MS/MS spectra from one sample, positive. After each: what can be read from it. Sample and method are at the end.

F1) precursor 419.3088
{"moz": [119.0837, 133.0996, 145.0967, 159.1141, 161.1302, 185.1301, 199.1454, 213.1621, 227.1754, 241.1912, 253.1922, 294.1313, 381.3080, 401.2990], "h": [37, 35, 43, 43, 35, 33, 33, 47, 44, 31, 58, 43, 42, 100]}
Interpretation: Precursor loses H2O to 401.2990. tR 5.2 min.

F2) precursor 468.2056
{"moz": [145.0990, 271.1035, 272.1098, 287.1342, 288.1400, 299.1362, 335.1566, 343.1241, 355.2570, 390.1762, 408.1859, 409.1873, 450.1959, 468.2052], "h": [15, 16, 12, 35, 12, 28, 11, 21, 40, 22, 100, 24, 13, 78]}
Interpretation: Precursor loses H2O to 450.1959, C2H4O2 to 408.1859. tR 5.2 min.

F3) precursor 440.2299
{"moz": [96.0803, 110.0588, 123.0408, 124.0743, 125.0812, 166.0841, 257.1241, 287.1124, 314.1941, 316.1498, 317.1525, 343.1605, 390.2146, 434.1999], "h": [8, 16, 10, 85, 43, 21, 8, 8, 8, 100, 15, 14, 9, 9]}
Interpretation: Unknown. tR 5.2 min.

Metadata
Source: Homo sapiens
Mass spectrometer: maXis
Material: feces (swab extract)
Method: C18 RP-UHPLC, positive ESI, Bruker maXis Impact HD
Extract: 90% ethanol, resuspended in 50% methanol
Data set: feeding study
